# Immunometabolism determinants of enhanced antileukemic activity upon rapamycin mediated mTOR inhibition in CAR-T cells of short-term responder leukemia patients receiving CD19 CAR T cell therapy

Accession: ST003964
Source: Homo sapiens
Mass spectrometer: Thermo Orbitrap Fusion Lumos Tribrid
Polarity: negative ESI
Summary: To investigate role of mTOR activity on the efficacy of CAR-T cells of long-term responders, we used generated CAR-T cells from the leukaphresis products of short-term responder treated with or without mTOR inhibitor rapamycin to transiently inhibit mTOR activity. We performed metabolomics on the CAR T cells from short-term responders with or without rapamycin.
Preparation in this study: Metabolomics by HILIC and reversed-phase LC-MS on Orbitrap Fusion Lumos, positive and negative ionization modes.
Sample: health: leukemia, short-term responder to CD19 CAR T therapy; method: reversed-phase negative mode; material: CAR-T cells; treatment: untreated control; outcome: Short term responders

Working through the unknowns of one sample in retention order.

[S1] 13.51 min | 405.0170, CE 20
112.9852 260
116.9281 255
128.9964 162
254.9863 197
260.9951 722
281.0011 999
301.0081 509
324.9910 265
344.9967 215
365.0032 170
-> No confident match or formula. The spectrum may be mixed.

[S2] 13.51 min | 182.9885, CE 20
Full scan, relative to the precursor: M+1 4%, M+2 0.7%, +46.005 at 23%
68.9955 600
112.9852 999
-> Ion formula probably C3HF6O2-. (p = 0.83).
Fragment ions: 112.9852 C2F3O2- (CHF3 lost); 68.9955 CF3- (C2HF3O2 lost)

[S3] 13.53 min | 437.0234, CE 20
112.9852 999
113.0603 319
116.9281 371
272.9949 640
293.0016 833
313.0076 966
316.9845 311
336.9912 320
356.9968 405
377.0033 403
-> No confident match or formula. The spectrum may be mixed.

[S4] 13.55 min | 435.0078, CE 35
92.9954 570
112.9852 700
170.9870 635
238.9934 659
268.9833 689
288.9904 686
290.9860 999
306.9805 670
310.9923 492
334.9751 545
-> Not annotated. The spectrum may be mixed.

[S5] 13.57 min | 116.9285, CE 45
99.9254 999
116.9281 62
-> Likely inorganic or metal-containing ion. A better scan would help confirm this. (p = 0.78)

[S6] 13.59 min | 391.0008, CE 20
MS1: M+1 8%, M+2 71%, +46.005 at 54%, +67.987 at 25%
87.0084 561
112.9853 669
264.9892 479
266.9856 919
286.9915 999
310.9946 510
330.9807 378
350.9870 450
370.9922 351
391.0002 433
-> Mass differences fit HF to 370.9922.

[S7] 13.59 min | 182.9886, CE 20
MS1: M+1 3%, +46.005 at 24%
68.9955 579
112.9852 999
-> Ion formula C3HF6O2-; adduct and structure open. (p = 0.92).
Fragment ions: 112.9852 C2F3O2- (CHF3 lost); 68.9955 CF3- (C2HF3O2 lost)

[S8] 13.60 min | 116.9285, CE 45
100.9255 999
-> Likely inorganic or metal-containing ion. (p = 0.80)

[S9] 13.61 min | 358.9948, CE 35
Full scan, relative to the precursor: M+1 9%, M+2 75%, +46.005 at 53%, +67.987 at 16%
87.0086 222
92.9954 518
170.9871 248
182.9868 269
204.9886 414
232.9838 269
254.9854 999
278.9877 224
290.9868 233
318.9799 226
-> Likely metal adduct ion. A better scan would help confirm this. (p = 0.76)

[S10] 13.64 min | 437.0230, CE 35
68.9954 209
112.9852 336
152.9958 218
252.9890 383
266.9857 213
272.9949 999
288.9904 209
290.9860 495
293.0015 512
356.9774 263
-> No confident match or formula. The spectrum may be mixed.

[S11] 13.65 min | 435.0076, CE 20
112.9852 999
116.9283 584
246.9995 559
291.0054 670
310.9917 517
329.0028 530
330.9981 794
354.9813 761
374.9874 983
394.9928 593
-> Unknown. The spectrum may be mixed.

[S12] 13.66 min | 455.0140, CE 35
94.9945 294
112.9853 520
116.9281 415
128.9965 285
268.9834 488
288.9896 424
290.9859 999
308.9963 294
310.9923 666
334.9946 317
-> No confident match or formula. The spectrum may be mixed.

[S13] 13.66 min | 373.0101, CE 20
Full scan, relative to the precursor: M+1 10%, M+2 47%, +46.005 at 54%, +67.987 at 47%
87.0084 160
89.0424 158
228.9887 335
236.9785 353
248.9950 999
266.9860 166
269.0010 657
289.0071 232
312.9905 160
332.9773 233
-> No confident match or formula.

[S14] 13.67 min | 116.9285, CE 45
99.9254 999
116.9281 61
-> Likely inorganic or metal-containing ion. A better scan would help confirm this. (p = 0.78)

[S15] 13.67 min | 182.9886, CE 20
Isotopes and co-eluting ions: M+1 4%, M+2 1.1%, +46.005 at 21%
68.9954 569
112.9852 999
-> Ion formula C3HF6O2-; adduct and structure open. Likely class: Organooxygen compounds. (p = 0.99).
Fragment ions: 112.9852 C2F3O2- (CHF3 lost); 68.9954 CF3- (C2HF3O2 lost)

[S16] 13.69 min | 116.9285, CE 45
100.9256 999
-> Likely inorganic or metal-containing ion. (p = 0.80)

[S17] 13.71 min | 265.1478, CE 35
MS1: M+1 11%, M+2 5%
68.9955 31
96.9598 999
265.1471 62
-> [M-H]- of C12H26O4S; probably Dodecyl sulfate, CCCCCCCCCCCCOS(=O)(=O)O or a near isomer. Likely class: Organic sulfuric acids and derivatives. (p = 0.79).
Fragment ions: 265.1471 precursor; 96.9598 HO4S- (C12H24 lost)
Possible structures for C12H26O4S [M-H]- (probability): 79% Dodecyl sulfate, CCCCCCCCCCCCOS(=O)(=O)O; 21% other

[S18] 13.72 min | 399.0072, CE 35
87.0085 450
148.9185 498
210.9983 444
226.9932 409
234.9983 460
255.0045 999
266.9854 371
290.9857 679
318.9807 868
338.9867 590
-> Unknown. The spectrum may be mixed.

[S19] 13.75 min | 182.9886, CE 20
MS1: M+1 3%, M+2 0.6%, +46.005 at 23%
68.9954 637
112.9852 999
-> Ion formula C3HF6O2-; adduct and structure open. Likely class: Organooxygen compounds. (p = 0.99).
Fragment ions: 112.9852 C2F3O2- (CHF3 lost); 68.9954 CF3- (C2HF3O2 lost)

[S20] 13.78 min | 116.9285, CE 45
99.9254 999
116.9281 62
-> Likely inorganic or metal-containing ion. A better scan would help confirm this. (p = 0.78)

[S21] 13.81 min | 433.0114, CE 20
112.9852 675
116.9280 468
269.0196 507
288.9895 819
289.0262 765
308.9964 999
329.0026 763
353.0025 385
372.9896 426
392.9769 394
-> Mass differences fit C2H4O2 to 372.9896. The spectrum may be mixed.

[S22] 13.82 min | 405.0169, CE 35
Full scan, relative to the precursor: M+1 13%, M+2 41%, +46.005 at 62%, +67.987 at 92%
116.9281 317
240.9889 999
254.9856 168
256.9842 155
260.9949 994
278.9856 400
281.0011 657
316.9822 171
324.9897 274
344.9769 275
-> Likely metal adduct ion. (p = 0.64)

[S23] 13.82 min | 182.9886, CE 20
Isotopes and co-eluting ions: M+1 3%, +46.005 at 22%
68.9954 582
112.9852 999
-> Ion formula C3HF6O2-; adduct and structure open. Likely class: Organooxygen compounds. (p = 0.99).
Fragment ions: 112.9852 C2F3O2- (CHF3 lost); 68.9954 CF3- (C2HF3O2 lost)

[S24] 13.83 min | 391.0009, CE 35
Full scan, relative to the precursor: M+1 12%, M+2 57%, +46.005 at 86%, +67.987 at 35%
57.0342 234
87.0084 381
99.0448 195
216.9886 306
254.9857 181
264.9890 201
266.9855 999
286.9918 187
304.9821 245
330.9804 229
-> No confident match or formula.

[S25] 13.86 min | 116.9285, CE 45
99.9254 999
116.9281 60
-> Likely inorganic or metal-containing ion. A better scan would help confirm this. (p = 0.78)

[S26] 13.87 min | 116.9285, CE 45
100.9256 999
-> Likely inorganic or metal-containing ion. (p = 0.80)

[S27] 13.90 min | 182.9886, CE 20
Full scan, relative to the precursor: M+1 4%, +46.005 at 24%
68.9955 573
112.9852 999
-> Ion formula C3HF6O2-; adduct and structure open. Likely class: Organooxygen compounds. (p = 0.99).
Fragment ions: 112.9852 C2F3O2- (CHF3 lost); 68.9955 CF3- (C2HF3O2 lost)

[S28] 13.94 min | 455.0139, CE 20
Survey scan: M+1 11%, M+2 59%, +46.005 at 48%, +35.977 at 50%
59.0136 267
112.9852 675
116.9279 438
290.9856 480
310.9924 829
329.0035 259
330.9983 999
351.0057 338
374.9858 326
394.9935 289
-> Not annotated.

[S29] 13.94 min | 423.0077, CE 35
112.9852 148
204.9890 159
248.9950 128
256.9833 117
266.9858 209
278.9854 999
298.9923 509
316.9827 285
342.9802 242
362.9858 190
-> Not annotated. The spectrum may be mixed.

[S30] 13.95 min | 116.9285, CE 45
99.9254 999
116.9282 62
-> Likely inorganic or metal-containing ion. A better scan would help confirm this. (p = 0.78)
